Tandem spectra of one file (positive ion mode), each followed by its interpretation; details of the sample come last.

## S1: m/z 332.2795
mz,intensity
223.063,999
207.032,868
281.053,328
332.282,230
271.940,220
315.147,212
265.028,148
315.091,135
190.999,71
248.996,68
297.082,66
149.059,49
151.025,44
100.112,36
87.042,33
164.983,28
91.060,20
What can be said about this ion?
Likely siloxane background ion. Confidence 0.95. RT 54 s.

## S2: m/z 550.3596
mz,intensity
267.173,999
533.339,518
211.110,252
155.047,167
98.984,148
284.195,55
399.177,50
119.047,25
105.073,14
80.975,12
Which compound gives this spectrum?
Ion formula probably C24H58NO8P2+. This ion alone may not settle the call. Confidence 0.69. RT 65 s.

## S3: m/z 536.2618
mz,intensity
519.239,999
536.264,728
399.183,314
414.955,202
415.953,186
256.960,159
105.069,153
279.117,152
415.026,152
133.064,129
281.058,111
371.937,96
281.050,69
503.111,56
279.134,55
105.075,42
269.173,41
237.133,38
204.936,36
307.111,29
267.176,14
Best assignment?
Precursor loses NH3 to 519.239. Formula candidates: C23H42N3O9S+ (68% of fragment height). RT 68 s.

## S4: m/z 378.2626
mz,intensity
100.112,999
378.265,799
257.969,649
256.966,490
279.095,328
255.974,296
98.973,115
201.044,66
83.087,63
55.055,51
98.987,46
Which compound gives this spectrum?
Ion formula probably C22H36NO4+. A better scan would help confirm this. Some main peaks are unassigned, so the spectrum may be mixed. RT 64 s.

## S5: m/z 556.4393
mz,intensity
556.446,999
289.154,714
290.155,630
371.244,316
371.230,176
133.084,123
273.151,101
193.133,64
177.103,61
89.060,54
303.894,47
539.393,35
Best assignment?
Fragment formulas: 371.230 C16H35O9+, 89.060 C4H9O2+. Ion formula probably C28H62NO9+. RT 70 s.

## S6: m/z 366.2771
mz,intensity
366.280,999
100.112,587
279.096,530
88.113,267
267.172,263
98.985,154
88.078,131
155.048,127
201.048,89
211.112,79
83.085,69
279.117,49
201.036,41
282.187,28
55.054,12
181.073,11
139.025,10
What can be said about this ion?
Peaks explained: 267.172 C12H28O4P+, 155.048 C4H12O4P+, 100.112 C6H14N+, 98.985 H4O4P+. Ion formula probably C18H41NO4P+. Class: Organic phosphoric acids and derivatives. Confidence 0.69. RT 73 s.

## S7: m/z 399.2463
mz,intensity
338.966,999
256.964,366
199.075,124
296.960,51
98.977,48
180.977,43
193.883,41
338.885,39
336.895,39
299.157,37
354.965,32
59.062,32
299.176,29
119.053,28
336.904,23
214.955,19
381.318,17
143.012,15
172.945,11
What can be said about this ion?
Ion formula probably C18H40O7P+. Some main peaks are unassigned, so the spectrum may be mixed. RT 70 s.

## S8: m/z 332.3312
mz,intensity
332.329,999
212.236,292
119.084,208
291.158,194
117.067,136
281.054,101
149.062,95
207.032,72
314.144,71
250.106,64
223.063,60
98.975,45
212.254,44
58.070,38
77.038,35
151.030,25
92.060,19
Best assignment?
The ion is C23H42N+. RT 64 s.

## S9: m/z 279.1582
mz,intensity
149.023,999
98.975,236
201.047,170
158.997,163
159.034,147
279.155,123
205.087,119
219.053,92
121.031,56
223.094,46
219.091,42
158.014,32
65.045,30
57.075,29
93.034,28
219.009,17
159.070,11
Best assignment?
Likely calcium adduct ion: CaC10H27N2O4+. Confidence 0.73. RT 63 s.

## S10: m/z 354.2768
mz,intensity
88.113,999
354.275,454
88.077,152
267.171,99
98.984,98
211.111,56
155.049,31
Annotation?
Fragments with one fitting formula: 88.113 C5H14N+, 88.077 C4H10NO+. Formula candidates: C24H36NO+ (74% of fragment height). RT 62 s.

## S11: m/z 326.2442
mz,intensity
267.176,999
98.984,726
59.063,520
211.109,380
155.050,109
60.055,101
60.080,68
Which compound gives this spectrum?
Assigned ions: 211.109 C8H20O4P+, 98.984 H4O4P+. Ion formula probably C15H37NO4P+. RT 64 s.

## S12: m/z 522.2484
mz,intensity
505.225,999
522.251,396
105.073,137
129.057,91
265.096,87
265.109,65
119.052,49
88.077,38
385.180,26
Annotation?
Precursor loses NH3 to 505.225. Formula candidates: C27H40NO7S+ (100% of fragment height); C25H41NNaO7S+ (100% of fragment height). RT 60 s.

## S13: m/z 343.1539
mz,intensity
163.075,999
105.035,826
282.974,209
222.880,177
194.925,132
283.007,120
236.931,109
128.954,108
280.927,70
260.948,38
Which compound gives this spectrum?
[M+H]+ of C20H22O5; probably Di(propylene glycol) dibenzoate, CC(COCC(C)OC(=O)c1ccccc1)OC(=O)c1ccccc1 or a near isomer. Some main peaks are unassigned, so the spectrum may be mixed. RT 57 s.

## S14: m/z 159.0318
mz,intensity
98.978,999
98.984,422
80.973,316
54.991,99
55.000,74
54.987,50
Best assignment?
Likely inorganic or metal-containing ion. Confidence 0.80. RT 61 s.

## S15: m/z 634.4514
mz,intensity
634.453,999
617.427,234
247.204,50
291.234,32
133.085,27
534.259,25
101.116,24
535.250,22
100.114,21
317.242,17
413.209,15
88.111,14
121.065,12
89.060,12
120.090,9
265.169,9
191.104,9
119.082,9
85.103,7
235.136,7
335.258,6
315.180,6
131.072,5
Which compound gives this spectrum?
Precursor loses NH3 to 617.427. [M+NH4]+ of C33H60O10; best candidate, uncertain: Nonoxynol-9, CCCCCCCCCc1ccc(OCCOCCOCCOCCOCCOCCOCCOCCOCCO)cc1. A better scan would help confirm this. Confidence 0.68. RT 78 s.
Ranked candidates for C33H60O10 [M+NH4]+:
- Nonoxynol-9, CCCCCCCCCc1ccc(OCCOCCOCCOCCOCCOCCOCCOCCOCCO)cc1 (0.68)
- CCC(C)CCC(CC)c1ccc(OCCOCCOCCOCCOCCOCCOCCOCCOCCO)cc1 (0.06)
- CCC(C)CC(C)(CC)c1ccc(OCCOCCOCCOCCOCCOCCOCCOCCOCCO)cc1 (0.04)
- CCCCCCC(C)(C)c1ccc(OCCOCCOCCOCCOCCOCCOCCOCCOCCO)cc1 (0.03)
- something else (0.19)

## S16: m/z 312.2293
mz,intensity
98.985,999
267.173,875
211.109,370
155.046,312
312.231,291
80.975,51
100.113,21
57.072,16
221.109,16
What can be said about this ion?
Precursor loses C2H7N to 267.173. Peaks explained: 267.173 C12H28O4P+, 211.109 C8H20O4P+, 98.985 H4O4P+. Likely formula C14H31O4P ([M+NH4]+, ion C14H35NO4P+). Class: Organic phosphoric acids and derivatives. Confidence 0.71. RT 62 s.
Ranked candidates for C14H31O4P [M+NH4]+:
- dibutyl hexyl phosphate, CCCCCCOP(=O)(OCCCC)OCCCC (0.11)
- butyl ethyl octyl phosphate, CCCCCCCCOP(=O)(OCC)OCCCC (0.04)
- something else (0.85)

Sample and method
Sample metadata: method: reversed-phase LC-MS, positive mode, QTOF; run type: standard; material: lipid standards
Dataset: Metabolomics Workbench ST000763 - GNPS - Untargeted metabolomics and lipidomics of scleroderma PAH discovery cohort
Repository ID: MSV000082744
